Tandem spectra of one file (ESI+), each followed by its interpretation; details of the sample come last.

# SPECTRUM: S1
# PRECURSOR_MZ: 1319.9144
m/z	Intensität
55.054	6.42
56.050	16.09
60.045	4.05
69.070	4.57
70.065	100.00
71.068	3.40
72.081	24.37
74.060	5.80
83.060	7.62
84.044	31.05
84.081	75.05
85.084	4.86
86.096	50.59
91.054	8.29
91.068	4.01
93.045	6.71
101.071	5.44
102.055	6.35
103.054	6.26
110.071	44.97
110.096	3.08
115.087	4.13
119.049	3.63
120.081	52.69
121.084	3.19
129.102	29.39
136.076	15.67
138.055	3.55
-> Fragments with one fitting formula: 120.081 C8H10N+, 84.081 C5H10N+, 70.065 C4H8N+. Commonly read as 120.081 (phenylalanine immonium), 84.081 (lysine or pipecolate immonium), 70.065 (proline immonium), though other structures fit. Retention time: 5.4 min.

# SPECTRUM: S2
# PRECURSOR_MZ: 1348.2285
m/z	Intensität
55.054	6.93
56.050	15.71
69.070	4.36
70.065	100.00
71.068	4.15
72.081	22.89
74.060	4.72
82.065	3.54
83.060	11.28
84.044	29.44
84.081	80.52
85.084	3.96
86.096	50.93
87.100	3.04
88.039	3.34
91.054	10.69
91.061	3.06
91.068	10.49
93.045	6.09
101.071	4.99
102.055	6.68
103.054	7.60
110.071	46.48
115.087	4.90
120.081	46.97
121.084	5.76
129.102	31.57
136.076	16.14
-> Fragments with one fitting formula: 86.096 C5H12N+, 84.081 C5H10N+, 70.065 C4H8N+. Commonly read as 86.096 (leucine or isoleucine immonium), 84.081 (lysine or pipecolate immonium), 70.065 (proline immonium), though other structures fit. Retention time: 5.3 min.

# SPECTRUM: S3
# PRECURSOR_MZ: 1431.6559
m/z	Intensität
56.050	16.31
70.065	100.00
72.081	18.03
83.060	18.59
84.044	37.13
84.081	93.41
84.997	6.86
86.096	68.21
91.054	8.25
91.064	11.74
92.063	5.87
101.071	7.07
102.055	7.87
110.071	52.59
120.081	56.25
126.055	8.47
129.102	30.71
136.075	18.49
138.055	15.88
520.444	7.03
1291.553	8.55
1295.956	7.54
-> Fragments with one fitting formula: 86.096 C5H12N+, 84.081 C5H10N+, 70.065 C4H8N+. Commonly read as 86.096 (leucine or isoleucine immonium), 84.081 (lysine or pipecolate immonium), 70.065 (proline immonium), though other structures fit. Retention time: 5.4 min.

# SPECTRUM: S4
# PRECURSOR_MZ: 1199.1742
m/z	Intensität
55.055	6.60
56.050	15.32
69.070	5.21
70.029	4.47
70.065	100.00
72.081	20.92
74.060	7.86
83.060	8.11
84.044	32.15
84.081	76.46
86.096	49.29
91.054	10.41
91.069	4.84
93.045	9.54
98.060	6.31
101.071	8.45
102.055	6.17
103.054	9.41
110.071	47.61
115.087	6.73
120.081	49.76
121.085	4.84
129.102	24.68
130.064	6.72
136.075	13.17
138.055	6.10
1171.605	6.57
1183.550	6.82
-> Fragments with one fitting formula: 120.081 C8H10N+, 84.081 C5H10N+, 70.065 C4H8N+. Commonly read as 120.081 (phenylalanine immonium), 84.081 (lysine or pipecolate immonium), 70.065 (proline immonium), though other structures fit. Retention time: 5.5 min.

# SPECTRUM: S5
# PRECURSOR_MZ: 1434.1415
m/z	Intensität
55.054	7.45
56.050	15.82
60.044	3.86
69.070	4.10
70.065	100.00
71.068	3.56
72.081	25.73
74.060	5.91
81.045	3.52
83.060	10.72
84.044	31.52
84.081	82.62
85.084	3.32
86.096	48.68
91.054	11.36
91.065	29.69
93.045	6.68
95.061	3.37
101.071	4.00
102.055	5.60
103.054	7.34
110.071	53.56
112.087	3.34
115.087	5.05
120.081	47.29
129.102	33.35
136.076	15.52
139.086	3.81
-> Fragments with one fitting formula: 110.071 C5H8N3+, 84.081 C5H10N+, 70.065 C4H8N+. Commonly read as 110.071 (histidine immonium), 84.081 (lysine or pipecolate immonium), 70.065 (proline immonium), though other structures fit. Retention time: 5.3 min.

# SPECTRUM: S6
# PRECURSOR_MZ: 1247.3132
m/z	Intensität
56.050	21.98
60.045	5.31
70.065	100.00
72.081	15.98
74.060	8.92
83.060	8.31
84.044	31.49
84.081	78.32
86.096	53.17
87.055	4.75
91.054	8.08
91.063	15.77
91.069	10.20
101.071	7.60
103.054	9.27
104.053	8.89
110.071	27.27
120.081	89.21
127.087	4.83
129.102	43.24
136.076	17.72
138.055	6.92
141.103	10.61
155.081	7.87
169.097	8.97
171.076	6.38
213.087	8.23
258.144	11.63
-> Fragments with one fitting formula: 120.081 C8H10N+, 84.081 C5H10N+, 70.065 C4H8N+. Commonly read as 120.081 (phenylalanine immonium), 84.081 (lysine or pipecolate immonium), 70.065 (proline immonium), though other structures fit. Retention time: 5.3 min.

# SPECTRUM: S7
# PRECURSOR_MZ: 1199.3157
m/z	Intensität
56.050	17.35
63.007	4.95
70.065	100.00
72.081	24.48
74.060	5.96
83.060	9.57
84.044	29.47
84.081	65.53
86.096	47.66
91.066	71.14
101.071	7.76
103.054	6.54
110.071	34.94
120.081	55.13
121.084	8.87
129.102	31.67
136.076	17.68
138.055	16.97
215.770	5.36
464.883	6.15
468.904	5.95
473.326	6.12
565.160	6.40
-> Fragments with one fitting formula: 120.081 C8H10N+, 84.081 C5H10N+, 70.065 C4H8N+. Commonly read as 120.081 (phenylalanine immonium), 84.081 (lysine or pipecolate immonium), 70.065 (proline immonium), though other structures fit. Retention time: 5.5 min.

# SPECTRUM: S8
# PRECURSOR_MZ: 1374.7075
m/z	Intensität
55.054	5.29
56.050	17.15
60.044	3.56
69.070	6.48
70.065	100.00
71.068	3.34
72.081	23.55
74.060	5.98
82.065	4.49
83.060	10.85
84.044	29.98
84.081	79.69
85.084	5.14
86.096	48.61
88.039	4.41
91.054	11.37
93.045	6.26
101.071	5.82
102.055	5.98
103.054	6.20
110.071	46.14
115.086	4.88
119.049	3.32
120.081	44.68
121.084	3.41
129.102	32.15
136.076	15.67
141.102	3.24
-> Fragments with one fitting formula: 86.096 C5H12N+, 84.081 C5H10N+, 70.065 C4H8N+. Commonly read as 86.096 (leucine or isoleucine immonium), 84.081 (lysine or pipecolate immonium), 70.065 (proline immonium), though other structures fit. Retention time: 5.3 min.

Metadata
Sample origin: Mus musculus
MS platform: Q Exactive
Extract: 70% methanol
Material: blood serum
Genotype: Baat knockout
Study: BAAT knockout mouse metabolome
